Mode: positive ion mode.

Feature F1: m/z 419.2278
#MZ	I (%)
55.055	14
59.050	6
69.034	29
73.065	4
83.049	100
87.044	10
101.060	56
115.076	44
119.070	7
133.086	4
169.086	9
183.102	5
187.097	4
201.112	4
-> Ion C20H35O9+, likely [M+H]+ of C20H34O9; structure open. It comes off at 227 s.

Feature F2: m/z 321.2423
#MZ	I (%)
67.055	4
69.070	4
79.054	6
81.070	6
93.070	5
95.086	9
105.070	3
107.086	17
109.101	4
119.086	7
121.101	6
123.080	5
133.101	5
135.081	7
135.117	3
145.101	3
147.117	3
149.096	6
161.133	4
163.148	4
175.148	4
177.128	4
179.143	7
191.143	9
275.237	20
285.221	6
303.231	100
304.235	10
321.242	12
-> [M+H]+ of C20H32O3; a weak lead is 12,15-Epoxy-13,14-dimethyloctadeca-12,14,16-trienoic acid, CC=Cc1oc(CCCCCCCCCCC(=O)O)c(C)c1C or something close to it. It comes off at 221 s.
Structure candidates for C20H32O3 [M+H]+, most likely first: 12,15-Epoxy-13,14-dimethyloctadeca-12,14,16-trienoic acid, CC=Cc1oc(CCCCCCCCCCC(=O)O)c(C)c1C (0.56) | 6-Oxocativic acid, CC1=CC(=O)C2C(C)(C)CCCC2(C)C1CCC(C)CC(=O)O (0.06) | none of these (0.38)

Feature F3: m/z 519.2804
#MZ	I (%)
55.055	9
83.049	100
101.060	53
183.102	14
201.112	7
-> Tentative composition C25H43O11+. This scan alone may not settle the call. It comes off at 235 s.

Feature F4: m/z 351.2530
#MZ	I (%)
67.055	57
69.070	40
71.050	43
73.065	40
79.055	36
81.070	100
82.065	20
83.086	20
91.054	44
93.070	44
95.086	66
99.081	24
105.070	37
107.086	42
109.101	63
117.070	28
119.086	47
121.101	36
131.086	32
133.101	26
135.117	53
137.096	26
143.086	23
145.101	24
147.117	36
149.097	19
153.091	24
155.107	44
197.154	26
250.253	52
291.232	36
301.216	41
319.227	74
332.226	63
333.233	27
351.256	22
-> Ion C21H35O4+, likely [M+H]+ of C21H34O4; structure open. It comes off at 229 s.

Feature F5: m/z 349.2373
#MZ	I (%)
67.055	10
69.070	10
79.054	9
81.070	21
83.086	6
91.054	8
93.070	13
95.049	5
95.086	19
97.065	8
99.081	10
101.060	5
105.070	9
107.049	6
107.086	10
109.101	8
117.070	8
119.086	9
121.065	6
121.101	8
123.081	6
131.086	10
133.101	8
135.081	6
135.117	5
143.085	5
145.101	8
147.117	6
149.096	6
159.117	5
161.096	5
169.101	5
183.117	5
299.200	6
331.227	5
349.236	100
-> Ion C19H34NaO4+, likely [M+Na]+ of C19H34O4; structure open. Another ion of the same compound would help confirm this. It comes off at 258 s.

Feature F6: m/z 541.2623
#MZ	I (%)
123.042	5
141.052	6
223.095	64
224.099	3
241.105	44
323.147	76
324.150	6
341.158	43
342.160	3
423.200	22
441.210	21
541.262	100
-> Ion C25H42NaO11+, likely [M+Na]+ of C25H42O11; structure open. Class: Carboxylic acids and derivatives. It comes off at 236 s.

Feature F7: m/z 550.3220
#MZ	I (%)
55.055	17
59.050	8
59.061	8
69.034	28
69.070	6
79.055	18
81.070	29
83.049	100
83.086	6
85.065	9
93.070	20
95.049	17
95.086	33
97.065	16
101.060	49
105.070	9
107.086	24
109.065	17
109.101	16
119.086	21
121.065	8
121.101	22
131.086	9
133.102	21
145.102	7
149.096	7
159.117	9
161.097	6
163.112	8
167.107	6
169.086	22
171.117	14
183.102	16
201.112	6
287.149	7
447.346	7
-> Tentative composition C26H48NO11+. It comes off at 227 s.

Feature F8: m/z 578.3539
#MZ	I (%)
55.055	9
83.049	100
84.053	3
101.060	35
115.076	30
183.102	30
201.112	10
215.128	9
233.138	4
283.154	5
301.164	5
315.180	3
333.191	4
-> Tentative composition C28H52NO11+. It comes off at 264 s.

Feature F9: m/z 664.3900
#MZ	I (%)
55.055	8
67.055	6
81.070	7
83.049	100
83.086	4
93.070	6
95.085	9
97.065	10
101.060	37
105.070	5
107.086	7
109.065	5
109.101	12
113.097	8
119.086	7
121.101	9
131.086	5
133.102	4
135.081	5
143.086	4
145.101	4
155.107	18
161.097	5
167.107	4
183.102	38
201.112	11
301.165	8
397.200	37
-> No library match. Ranked ion formulas (unconfirmed): C32H58NO13+ 0.26. Fragments with one fitting formula: 121.101 C9H13+, 113.097 C7H13O+, 109.101 C8H13+, 95.085 C7H11+, 55.055 C4H7+. It comes off at 257 s.

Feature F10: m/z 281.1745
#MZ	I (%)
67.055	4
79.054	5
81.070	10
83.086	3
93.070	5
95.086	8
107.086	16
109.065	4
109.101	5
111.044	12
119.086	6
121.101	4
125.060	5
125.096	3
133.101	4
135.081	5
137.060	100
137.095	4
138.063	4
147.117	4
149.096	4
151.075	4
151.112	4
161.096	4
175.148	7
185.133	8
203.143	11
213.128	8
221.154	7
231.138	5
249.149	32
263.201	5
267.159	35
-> Ion C16H25O4+, likely [M+H]+ of C16H24O4; structure open. It comes off at 217 s.

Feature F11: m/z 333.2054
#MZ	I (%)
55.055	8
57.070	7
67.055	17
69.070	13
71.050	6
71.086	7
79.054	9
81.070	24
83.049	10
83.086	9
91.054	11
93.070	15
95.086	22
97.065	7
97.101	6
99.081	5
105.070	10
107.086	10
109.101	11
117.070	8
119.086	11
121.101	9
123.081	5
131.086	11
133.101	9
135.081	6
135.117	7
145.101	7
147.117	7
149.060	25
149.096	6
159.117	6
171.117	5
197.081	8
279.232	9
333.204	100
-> Tentative composition C18H30NaO4+. It comes off at 243 s.

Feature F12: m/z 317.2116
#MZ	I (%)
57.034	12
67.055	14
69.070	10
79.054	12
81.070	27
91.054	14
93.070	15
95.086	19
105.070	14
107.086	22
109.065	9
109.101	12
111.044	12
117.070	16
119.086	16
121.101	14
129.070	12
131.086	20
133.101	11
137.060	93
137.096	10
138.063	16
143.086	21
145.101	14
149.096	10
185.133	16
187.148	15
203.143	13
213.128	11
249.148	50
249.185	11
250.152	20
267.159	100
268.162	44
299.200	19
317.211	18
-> The ion is C20H29O3+. It comes off at 217 s.

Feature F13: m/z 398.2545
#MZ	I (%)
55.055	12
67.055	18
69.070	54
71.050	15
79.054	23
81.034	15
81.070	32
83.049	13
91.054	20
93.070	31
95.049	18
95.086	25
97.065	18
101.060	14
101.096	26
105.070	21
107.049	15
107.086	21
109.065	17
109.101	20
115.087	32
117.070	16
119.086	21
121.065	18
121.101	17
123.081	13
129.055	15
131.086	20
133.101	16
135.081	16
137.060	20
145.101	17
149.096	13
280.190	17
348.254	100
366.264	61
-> Tentative composition C21H36NO6+. It comes off at 222 s.

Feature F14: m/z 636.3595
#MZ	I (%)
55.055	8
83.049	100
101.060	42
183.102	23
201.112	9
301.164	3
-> Ion C30H54NO13+, likely [M+NH4]+ of C30H50O13; structure open. It comes off at 255 s.

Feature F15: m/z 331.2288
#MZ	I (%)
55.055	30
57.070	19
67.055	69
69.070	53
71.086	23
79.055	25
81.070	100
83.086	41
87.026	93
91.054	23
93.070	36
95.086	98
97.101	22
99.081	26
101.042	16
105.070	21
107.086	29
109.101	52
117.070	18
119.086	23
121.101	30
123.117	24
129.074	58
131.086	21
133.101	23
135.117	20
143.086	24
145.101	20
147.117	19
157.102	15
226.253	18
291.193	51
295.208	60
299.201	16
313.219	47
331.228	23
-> The ion is C21H31O3+. This scan alone may not settle the call. It comes off at 258 s.

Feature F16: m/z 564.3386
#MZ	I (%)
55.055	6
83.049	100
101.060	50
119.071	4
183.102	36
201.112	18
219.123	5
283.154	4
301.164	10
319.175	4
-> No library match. Ranked ion formulas (unconfirmed): C27H50NO11+ 0.47. Fragments with one fitting formula: 55.055 C4H7+. It comes off at 236 s.

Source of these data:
Source given for the study: environmental samples
MS platform: Q Exactive
Preparation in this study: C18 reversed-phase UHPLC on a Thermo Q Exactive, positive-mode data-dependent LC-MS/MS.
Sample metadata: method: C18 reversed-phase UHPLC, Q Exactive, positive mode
Title: EMP 500 Metabolomics
MassIVE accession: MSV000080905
